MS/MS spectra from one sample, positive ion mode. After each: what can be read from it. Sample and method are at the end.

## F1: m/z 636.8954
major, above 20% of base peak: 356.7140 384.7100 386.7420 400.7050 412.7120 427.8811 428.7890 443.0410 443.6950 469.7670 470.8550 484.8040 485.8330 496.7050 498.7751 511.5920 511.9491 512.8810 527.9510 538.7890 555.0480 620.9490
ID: Reads as inorganic or metal-containing ion. Estimated probability 0.65. Elutes at 42.2 min.

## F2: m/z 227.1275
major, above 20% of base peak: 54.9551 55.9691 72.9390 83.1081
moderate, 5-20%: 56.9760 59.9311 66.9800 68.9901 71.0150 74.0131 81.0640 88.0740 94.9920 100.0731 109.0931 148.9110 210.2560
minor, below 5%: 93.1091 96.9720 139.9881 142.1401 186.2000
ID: Ion formula probably C12H19O4+. A better scan would help confirm this. Some main peaks are unassigned, so the spectrum may be mixed. Elutes at 42.2 min.

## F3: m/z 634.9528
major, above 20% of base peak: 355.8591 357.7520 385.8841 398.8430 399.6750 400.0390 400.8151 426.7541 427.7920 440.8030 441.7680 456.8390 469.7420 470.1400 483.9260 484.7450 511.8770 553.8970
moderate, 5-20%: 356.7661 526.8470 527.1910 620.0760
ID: Reads as inorganic or metal-containing ion. Estimated probability 0.65. Elutes at 42.2 min.

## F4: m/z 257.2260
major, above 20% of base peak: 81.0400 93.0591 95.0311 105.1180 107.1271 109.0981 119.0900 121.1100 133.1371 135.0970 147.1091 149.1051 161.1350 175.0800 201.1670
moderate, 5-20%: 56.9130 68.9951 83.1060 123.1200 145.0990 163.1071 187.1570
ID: The ion is C19H29+. A better scan would help confirm this. Some main peaks are unassigned, so the spectrum may be mixed. Elutes at 42.2 min.

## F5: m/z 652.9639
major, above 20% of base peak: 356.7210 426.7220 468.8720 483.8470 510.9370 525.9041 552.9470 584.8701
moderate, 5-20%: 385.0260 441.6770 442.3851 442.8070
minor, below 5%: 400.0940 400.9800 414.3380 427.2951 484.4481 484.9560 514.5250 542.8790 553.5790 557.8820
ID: Reads as inorganic or metal-containing ion. Estimated probability 0.65. Elutes at 42.2 min.

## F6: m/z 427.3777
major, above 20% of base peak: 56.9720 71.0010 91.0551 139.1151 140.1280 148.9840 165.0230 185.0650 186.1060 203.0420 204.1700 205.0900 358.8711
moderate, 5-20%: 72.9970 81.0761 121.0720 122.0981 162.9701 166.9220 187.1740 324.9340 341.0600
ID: The ion is C26H51O4+. A better scan would help confirm this. Some main peaks are unassigned, so the spectrum may be mixed. Elutes at 42.2 min.

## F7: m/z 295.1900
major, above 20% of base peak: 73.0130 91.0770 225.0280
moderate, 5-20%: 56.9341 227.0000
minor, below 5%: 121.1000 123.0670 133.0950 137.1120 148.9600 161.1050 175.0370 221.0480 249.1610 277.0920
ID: Reads as siloxane background ion. A better scan would help confirm this. Estimated probability 0.93. Elutes at 42.2 min.

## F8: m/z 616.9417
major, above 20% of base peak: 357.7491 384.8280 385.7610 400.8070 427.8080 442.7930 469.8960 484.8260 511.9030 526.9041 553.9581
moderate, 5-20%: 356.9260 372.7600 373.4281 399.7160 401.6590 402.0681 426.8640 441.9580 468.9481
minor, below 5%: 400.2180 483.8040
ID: Reads as inorganic or metal-containing ion. Estimated probability 0.65. Elutes at 42.2 min.

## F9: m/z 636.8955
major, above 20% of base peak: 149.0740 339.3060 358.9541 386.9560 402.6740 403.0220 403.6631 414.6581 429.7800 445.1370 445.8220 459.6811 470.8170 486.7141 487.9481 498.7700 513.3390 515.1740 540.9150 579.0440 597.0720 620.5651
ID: Reads as inorganic or metal-containing ion. Estimated probability 0.65. Elutes at 42.2 min.

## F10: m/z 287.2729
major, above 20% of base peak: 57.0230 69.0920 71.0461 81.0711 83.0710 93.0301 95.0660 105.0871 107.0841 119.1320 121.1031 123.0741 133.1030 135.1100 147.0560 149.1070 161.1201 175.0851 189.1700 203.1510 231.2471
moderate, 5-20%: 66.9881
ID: The ion is C21H35+. A better scan would help confirm this. Some main peaks are unassigned, so the spectrum may be mixed. Elutes at 42.2 min.

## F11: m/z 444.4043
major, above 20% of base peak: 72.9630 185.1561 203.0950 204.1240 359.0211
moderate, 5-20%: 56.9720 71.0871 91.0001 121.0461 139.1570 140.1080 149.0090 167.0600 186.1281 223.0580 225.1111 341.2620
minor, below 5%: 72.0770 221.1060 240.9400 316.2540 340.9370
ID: Ion formula probably C26H54NO4+. Some main peaks are unassigned, so the spectrum may be mixed. Elutes at 42.2 min.

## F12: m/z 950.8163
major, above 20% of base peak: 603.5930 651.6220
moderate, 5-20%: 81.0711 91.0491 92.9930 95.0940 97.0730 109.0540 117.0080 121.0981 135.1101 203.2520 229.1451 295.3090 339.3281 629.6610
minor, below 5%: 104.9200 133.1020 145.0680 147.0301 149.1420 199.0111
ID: Ion formula probably C61H108NO6+. Elutes at 42.2 min.

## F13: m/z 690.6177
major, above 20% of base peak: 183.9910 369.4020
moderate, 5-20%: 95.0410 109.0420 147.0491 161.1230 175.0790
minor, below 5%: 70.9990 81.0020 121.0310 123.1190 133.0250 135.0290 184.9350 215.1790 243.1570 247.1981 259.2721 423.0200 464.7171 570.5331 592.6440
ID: The ion is C47H80NO2+. A better scan would help confirm this. Some main peaks are unassigned, so the spectrum may be mixed. Elutes at 42.2 min.

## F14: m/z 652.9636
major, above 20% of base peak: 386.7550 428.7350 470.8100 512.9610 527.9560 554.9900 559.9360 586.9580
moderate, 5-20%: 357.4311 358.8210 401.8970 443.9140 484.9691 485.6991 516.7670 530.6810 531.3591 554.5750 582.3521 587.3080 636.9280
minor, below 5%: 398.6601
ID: Reads as inorganic or metal-containing ion. Estimated probability 0.65. Elutes at 42.2 min.

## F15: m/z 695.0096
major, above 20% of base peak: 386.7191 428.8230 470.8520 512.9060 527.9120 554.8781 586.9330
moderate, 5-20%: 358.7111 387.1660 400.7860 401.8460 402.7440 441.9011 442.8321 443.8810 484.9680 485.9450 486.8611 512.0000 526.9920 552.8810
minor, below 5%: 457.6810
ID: Reads as inorganic or metal-containing ion. Estimated probability 0.65. Elutes at 42.3 min.

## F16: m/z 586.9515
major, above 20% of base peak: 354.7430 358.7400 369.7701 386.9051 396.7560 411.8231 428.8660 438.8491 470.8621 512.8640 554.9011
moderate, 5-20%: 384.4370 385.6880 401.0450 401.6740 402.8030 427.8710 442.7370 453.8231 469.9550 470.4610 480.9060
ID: Reads as inorganic or metal-containing ion. Estimated probability 0.65. Elutes at 42.3 min.

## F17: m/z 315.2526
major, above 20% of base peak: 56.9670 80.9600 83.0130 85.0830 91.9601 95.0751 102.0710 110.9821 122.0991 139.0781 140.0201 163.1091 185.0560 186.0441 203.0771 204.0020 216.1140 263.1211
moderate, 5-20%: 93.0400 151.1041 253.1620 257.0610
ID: The ion is C18H35O4+. A better scan would help confirm this. Some main peaks are unassigned, so the spectrum may be mixed. Elutes at 42.3 min.

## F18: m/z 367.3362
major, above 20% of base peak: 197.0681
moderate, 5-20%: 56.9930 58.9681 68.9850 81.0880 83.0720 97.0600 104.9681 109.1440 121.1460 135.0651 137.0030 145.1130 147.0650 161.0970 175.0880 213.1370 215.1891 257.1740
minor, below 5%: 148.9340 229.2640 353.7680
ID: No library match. No formula scored well. Elutes at 42.3 min.

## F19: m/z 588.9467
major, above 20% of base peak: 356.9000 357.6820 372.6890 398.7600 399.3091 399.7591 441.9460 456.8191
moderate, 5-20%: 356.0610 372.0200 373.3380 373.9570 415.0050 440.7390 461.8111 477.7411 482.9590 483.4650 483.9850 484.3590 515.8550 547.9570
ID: Reads as inorganic or metal-containing ion. Estimated probability 0.65. Elutes at 42.3 min.

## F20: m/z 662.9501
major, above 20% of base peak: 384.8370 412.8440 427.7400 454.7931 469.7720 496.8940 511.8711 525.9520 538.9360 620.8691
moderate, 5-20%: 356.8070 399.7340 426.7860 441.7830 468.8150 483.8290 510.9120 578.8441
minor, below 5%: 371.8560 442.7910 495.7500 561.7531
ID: Reads as inorganic or metal-containing ion. Estimated probability 0.65. Elutes at 42.3 min.

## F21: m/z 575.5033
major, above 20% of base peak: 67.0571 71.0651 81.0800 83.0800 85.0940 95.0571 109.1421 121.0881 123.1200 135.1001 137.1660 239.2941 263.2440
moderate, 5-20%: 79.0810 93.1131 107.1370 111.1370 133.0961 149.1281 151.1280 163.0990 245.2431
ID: The ion is C37H67O4+. A better scan would help confirm this. Elutes at 42.3 min.

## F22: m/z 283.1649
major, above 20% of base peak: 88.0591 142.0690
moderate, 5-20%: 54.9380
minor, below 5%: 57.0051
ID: Ion formula probably C14H23N2O4+. A better scan would help confirm this. Some main peaks are unassigned, so the spectrum may be mixed. Elutes at 42.3 min.

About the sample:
Sample origin: Homo sapiens
Mass spectrometer: Orbitrap Eclipse
Preparation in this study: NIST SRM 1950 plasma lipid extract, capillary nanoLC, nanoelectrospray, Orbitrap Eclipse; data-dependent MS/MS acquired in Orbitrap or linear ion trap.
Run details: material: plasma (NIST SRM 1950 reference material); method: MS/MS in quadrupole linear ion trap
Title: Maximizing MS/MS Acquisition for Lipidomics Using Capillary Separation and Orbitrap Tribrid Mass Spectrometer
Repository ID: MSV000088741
